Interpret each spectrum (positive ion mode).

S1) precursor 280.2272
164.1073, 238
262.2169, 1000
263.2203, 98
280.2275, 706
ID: C17H30NO2+; most likely C17H29NO2 as [M+H]+. No structure assigned. Estimated probability 0.78. Retention time: 6.5 min.
Annotated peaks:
280.2275: C17H30NO2+ precursor
262.2169: C17H28NO+ (loss of H2O)
164.1073: C10H14NO+

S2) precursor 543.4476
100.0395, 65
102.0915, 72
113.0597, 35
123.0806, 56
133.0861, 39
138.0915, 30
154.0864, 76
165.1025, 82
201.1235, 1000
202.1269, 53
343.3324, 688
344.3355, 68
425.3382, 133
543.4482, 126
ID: C29H59N4O5+; most likely C29H58N4O5 as [M+H]+. No structure assigned. Estimated probability 0.80. Retention time: 7.4 min.
Annotated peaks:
543.4482: C29H59N4O5+ precursor
425.3382: C24H45N2O4+
343.3324: C20H43N2O2+
201.1235: C9H17N2O3+
165.1025: C9H13N2O+
154.0864: C8H12NO2+
123.0806: C8H11O+
102.0915: C5H12NO+
100.0395: C4H6NO2+
Possible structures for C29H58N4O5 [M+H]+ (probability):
CC(C)CCCCCCCCCCCC(=O)N(O)CCCCCNC(=O)CCC(=O)N(O)CCCCCN (in silico), p=0.15
CCCCCCCCCCCCCCC(=O)N(O)CCCCCNC(=O)CCC(=O)N(O)CCCCCN (in silico), p=0.03
something else, p=0.82

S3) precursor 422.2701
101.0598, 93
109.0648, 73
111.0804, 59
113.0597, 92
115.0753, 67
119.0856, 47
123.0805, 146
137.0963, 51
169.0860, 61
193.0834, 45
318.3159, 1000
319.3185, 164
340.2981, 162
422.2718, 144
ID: Small ions: 137.0963 C9H13O+, 123.0805 C8H11O+, 115.0753 C6H11O2+, 113.0597 C6H9O2+, 111.0804 C7H11O+, 109.0648 C7H9O+, 101.0598 C5H9O2+. Formula: undetermined. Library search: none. Retention time: 6.9 min.

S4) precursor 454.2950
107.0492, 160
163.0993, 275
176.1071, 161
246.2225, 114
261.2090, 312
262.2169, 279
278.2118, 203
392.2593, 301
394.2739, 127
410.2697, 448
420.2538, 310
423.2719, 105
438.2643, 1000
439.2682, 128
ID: Best ion formula, uncertain: C28H40NO4+. Estimated probability 0.83. Retention time: 5.5 min.
Annotated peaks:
438.2643: C27H36NO4+ (loss of CH4)
420.2538: C27H34NO3+ (loss of CH6O)
410.2697: C26H36NO3+ (loss of C2H4O)
394.2739: C26H36NO2+ (loss of C2H4O2)
392.2593: C26H34NO2+ (loss of C2H6O2)
278.2118: C17H28NO2+
262.2169: C17H28NO+
261.2090: C17H27NO+•
246.2225: C17H28N+
176.1071: C11H14NO+
163.0993: C10H13NO+•
107.0492: C7H7O+

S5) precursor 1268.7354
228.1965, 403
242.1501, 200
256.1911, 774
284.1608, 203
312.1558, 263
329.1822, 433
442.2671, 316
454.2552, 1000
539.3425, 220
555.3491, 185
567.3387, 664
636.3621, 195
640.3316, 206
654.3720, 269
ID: Formula: undetermined. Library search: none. Retention time: 6.7 min.

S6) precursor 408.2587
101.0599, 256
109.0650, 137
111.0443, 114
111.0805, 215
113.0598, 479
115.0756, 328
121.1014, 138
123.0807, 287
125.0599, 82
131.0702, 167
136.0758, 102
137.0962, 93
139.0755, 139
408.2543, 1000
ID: Candidate ion formulas, none certain: C19H38NO8+, score 0.63. Assuming C19H38NO8+: fragments: 139.0755 C8H11O2+, 137.0962 C9H13O+, 131.0702 C6H11O3+, 125.0599 C7H9O2+, 123.0807 C8H11O+, 121.1014 C9H13+, 115.0756 C6H11O2+, 113.0598 C6H9O2+, 111.0805 C7H11O+, 111.0443 C6H7O2+, 109.0650 C7H9O+, 101.0599 C5H9O2+. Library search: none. Retention time: 5.3 min.

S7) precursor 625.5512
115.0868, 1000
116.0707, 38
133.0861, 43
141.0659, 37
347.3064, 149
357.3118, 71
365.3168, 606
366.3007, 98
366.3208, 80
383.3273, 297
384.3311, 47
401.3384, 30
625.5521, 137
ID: C37H73N2O5+; most likely C37H72N2O5 as [M+H]+. No structure assigned. Class: Carboxylic acids and derivatives. Estimated probability 1.00. Retention time: 7.5 min.
Annotated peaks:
625.5521: C37H73N2O5+ precursor
383.3273: C22H43N2O3+
366.3007: C22H40NO3+
365.3168: C22H41N2O2+
357.3118: C20H41N2O3+
115.0868: C5H11N2O+
Possible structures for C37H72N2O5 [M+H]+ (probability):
Ornithine-containing lipid, CC(C)CCCCCCCCCCCC(=O)OC(CCCCCCCCCCCC(C)C)CC(=O)NC(CCCN)C(=O)O, p=0.13
something else, p=0.87

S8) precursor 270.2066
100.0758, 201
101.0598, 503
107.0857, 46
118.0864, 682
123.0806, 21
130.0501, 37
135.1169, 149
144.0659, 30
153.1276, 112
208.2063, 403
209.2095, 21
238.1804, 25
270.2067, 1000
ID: C15H28NO3+; most likely C15H27NO3 as [M+H]+. No structure assigned. Estimated probability 0.72. Retention time: 5.5 min.
Annotated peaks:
270.2067: C15H28NO3+ precursor
208.2063: C14H26N+ (loss of CH2O3)
153.1276: C10H17O+
144.0659: C6H10NO3+
135.1169: C10H15+
130.0501: C5H8NO3+
118.0864: C5H12NO2+
107.0857: C8H11+
101.0598: C5H9O2+
100.0758: C5H10NO+

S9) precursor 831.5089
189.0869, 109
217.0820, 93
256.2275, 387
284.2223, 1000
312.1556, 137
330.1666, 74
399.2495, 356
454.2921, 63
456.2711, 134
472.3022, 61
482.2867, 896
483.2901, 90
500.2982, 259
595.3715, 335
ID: Best ion formula, uncertain: C39H71N6O13+. Estimated probability 0.67. Retention time: 6.6 min.
Annotated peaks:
500.2982: C24H42N3O8+
482.2867: C24H40N3O7+
472.3022: C23H42N3O7+
456.2711: C22H38N3O7+
454.2921: C23H40N3O6+
330.1666: C14H24N3O6+
312.1556: C14H22N3O5+
284.2223: C16H30NO3+
256.2275: C15H30NO2+
217.0820: C8H13N2O5+
189.0869: C7H13N2O4+

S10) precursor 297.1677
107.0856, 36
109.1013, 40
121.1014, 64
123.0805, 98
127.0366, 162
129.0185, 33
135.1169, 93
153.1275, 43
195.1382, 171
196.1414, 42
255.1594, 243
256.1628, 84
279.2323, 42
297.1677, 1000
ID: Small ions: 153.1275 C10H17O+, 135.1169 C10H15+, 123.0805 C8H11O+, 121.1014 C9H13+, 109.1013 C8H13+, 107.0856 C8H11+. Candidate ion formulas, none certain: C14H26NaO5+, score 0.09. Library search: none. Retention time: 6.0 min.

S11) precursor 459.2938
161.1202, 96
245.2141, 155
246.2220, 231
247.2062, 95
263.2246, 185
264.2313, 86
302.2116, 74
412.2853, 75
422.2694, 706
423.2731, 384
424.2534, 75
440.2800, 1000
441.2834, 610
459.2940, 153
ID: Best ion formula, uncertain: C27H40NO5+. The selected precursor is its M+1 isotope peak. Estimated probability 0.59. Retention time: 5.4 min.

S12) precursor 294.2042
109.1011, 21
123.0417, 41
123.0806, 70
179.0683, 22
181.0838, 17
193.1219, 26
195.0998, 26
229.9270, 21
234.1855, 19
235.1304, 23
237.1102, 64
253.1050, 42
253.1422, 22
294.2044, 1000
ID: Best ion formula, uncertain: C15H29NNaO3+. A better scan would help confirm this. Estimated probability 0.81. Retention time: 6.8 min.
Annotated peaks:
294.2044: C15H29NNaO3+ precursor
235.1304: C12H20NaO3+ (loss of C3H9N)
234.1855: C15H24NO+ (loss of H5NaO2)
195.0998: C9H16NaO3+ (loss of C6H13N)
193.1219: C12H17O2+
181.0838: C8H14NaO3+
179.0683: C8H12NaO3+
123.0806: C8H11O+
123.0417: C5H8NaO2+
109.1011: C8H13+

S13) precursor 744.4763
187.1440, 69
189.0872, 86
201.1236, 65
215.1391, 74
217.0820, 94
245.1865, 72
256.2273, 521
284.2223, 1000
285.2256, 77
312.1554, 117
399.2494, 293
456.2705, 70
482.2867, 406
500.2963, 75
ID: C36H66N5O11+; most likely C36H65N5O11 as [M+H]+. No structure assigned. Estimated probability 0.85. Retention time: 6.8 min.
Annotated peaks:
500.2963: C24H42N3O8+
482.2867: C24H40N3O7+
456.2705: C22H38N3O7+
399.2494: C20H35N2O6+
312.1554: C14H22N3O5+
284.2223: C16H30NO3+
256.2273: C15H30NO2+
245.1865: C12H25N2O3+
217.0820: C8H13N2O5+
215.1391: C10H19N2O3+
201.1236: C9H17N2O3+
189.0872: C7H13N2O4+
187.1440: C9H19N2O2+

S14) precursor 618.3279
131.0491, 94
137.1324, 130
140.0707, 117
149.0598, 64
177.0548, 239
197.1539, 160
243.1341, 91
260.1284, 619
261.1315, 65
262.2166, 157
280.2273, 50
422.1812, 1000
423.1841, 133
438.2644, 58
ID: Small ions: 140.0707 C7H10NO2+, 137.1324 C10H17+. Formula: undetermined. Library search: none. Retention time: 5.7 min.

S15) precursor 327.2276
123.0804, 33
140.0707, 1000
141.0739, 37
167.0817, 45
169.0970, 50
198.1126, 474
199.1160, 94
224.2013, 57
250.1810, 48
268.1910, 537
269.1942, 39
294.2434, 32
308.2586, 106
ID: Candidate ion formulas, none certain: C17H31N2O4+, score 0.53. Assuming C17H31N2O4+: fragment formulas: 268.1910 C15H26NO3+, 250.1810 C15H24NO2+, 224.2013 C14H26NO+, 198.1126 C10H16NO3+, 169.0970 C8H13N2O2+, 167.0817 C8H11N2O2+, 140.0707 C7H10NO2+. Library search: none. Retention time: 5.4 min.

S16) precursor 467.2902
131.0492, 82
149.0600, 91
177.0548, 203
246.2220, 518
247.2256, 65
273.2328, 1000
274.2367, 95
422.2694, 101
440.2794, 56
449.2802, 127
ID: Best ion formula, uncertain: C28H39N2O4+. Estimated probability 0.56. Retention time: 6.7 min.
Annotated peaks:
449.2802: C28H37N2O3+ (loss of H2O)
440.2794: C27H38NO4+ (loss of HCN)
422.2694: C27H36NO3+ (loss of CH3NO)
273.2328: C18H29N2+
246.2220: C17H28N+
177.0548: C10H9O3+
149.0600: C9H9O2+
131.0492: C9H7O+

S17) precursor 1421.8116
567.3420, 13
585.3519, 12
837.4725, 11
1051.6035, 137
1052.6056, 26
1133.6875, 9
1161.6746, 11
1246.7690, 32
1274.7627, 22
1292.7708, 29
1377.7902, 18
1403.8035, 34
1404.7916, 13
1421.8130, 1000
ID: Neutral losses: H2O to 1403.8035, C5H7NO3 to 1292.7708. Formula: undetermined. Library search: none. Retention time: 6.7 min.

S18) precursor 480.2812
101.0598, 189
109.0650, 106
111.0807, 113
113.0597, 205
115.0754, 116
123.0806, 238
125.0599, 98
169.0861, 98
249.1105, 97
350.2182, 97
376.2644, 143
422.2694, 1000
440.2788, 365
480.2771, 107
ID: Small ions: 125.0599 C7H9O2+, 123.0806 C8H11O+, 115.0754 C6H11O2+, 113.0597 C6H9O2+, 111.0807 C7H11O+, 109.0650 C7H9O+, 101.0598 C5H9O2+. Formula: undetermined. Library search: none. Retention time: 6.5 min.

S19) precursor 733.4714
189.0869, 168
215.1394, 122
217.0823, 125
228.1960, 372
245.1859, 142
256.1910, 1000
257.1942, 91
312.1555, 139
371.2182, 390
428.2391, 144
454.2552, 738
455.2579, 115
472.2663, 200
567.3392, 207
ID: Best ion formula, uncertain: C34H65N6O11+. Another ion of the same compound would help confirm this. Estimated probability 0.87. Retention time: 6.0 min.
Annotated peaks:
567.3392: C30H49NO9+•
472.2663: C22H38N3O8+
454.2552: C22H36N3O7+
428.2391: C20H34N3O7+
312.1555: C14H22N3O5+
256.1910: C14H26NO3+
245.1859: C12H25N2O3+
228.1960: C13H26NO2+
217.0823: C8H13N2O5+
215.1394: C10H19N2O3+
189.0869: C7H13N2O4+

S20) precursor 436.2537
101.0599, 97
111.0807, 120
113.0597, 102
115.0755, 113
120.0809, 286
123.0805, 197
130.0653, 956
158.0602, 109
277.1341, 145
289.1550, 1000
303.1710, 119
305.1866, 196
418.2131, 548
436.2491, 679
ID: Small ions: 130.0653 C9H8N+, 123.0805 C8H11O+, 120.0809 C8H10N+, 115.0755 C6H11O2+, 113.0597 C6H9O2+, 111.0807 C7H11O+, 101.0599 C5H9O2+. Often a marker: 130.0653 (indole methylene), 120.0809 (phenylalanine immonium); isomers are possible. Formula: undetermined. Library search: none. Retention time: 5.3 min.

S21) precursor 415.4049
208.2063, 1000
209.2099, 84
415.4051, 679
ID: Possibly a dimer of the ion at 208.2063. Candidate ion formulas, none certain: C28H51N2+, score 0.51. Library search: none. Retention time: 5.5 min.

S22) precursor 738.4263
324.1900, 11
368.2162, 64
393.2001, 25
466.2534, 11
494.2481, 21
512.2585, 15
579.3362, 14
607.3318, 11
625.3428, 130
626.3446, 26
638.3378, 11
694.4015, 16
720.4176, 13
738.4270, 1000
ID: C34H61N5NaO11+; most likely C34H61N5O11 as [M+Na]+. No structure assigned. Another ion of the same compound would help confirm this. Estimated probability 0.84. Retention time: 6.0 min.
Annotated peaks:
738.4270: C34H61N5NaO11+ precursor
720.4176: C34H59N5NaO10+ (loss of H2O)
638.3378: C28H49N5NaO10+
625.3428: C28H50N4NaO10+
607.3318: C28H48N4NaO9+
579.3362: C27H48N4NaO8+
466.2534: C21H37N3NaO7+
393.2001: C18H30N2NaO6+
368.2162: C16H31N3NaO5+
324.1900: C14H27N3NaO4+

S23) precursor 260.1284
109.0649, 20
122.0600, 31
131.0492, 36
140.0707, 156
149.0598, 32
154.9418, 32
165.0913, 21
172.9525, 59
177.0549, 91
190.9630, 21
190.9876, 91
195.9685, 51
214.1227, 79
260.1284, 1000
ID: C15H18NO3+; most likely C15H17NO3 as [M+H]+. No structure assigned. Estimated probability 0.79. Retention time: 6.8 min.
Annotated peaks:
260.1284: C15H18NO3+ precursor
214.1227: C14H16NO+ (loss of CH2O2)
177.0549: C10H9O3+ (loss of C5H9N)
165.0913: C10H13O2+ (loss of C5H5NO)
149.0598: C9H9O2+
140.0707: C7H10NO2+
131.0492: C9H7O+
122.0600: C7H8NO+
109.0649: C7H9O+

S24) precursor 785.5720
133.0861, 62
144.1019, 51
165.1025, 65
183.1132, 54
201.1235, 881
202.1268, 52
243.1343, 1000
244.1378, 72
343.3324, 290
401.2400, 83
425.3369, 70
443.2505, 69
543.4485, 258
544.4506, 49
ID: C40H77N6O9+; most likely C40H76N6O9 as [M+H]+. No structure assigned. Estimated probability 0.80. Retention time: 7.5 min.
Annotated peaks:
543.4485: C29H59N4O5+
443.2505: C20H35N4O7+
425.3369: C24H45N2O4+
401.2400: C18H33N4O6+
343.3324: C20H43N2O2+
243.1343: C11H19N2O4+
201.1235: C9H17N2O3+
183.1132: C9H15N2O2+
165.1025: C9H13N2O+
144.1019: C7H14NO2+

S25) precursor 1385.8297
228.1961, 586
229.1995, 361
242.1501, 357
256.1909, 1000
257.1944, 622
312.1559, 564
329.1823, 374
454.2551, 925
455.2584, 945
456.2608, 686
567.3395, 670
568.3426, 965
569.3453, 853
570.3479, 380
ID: Formula: undetermined. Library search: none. Retention time: 7.7 min.

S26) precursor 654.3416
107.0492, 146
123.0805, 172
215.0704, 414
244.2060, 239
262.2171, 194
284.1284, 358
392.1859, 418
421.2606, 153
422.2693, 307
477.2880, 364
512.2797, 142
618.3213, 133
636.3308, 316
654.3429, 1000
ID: Neutral losses: H2O to 636.3308, 2 H2O to 618.3213. Candidate ion formulas, none certain: C38H47F3NO5+, score 0.70; C40H48NO7+, score 0.27. Assuming C38H47F3NO5+: assigned ions: 636.3308 C38H45F3NO4+, 618.3213 C38H43F3NO3+, 284.1284 C17H18NO3+, 244.2060 C17H26N+, 215.0704 C13H11O3+, 123.0805 C8H11O+, 107.0492 C7H7O+. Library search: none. Retention time: 6.1 min.

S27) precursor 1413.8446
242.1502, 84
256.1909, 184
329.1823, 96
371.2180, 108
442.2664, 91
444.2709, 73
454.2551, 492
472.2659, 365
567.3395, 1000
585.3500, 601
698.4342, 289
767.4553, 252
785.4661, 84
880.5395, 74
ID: Best ion formula, uncertain: C66H117N12O21+. Another ion of the same compound would help confirm this. Some main peaks are unassigned, so the spectrum may be mixed. Retention time: 7.0 min.

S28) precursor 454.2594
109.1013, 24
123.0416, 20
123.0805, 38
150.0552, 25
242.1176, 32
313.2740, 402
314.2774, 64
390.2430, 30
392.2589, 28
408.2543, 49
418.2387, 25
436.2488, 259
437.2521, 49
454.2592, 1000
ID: Best ion formula, uncertain: C27H36NO5+. A better scan would help confirm this. Retention time: 7.1 min.

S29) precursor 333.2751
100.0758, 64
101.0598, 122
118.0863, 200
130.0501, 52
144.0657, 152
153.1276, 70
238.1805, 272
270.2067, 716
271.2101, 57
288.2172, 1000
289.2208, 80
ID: C17H37N2O4+; most likely C17H33NO4 as [M+NH4]+. No structure assigned. Estimated probability 0.82. Retention time: 5.5 min.
Annotated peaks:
288.2172: C15H30NO4+ (loss of C2H7N)
270.2067: C15H28NO3+ (loss of C2H9NO)
238.1805: C14H24NO2+ (loss of C3H13NO2)
153.1276: C10H17O+
144.0657: C6H10NO3+
130.0501: C5H8NO3+
118.0863: C5H12NO2+
101.0598: C5H9O2+
100.0758: C5H10NO+

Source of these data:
Organism: Pseudomonas sp. GM24
Acquired on: Q Exactive
Study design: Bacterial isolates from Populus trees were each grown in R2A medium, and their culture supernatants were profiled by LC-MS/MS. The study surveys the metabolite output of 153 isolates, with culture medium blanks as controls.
Medium: R2A
Strain: Pseudomonas sp. GM24
Material: culture supernatant
Method: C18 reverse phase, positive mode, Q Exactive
Extract: methanol-water (1:1)
Study: Populus trees 153 microbial isolates
MassIVE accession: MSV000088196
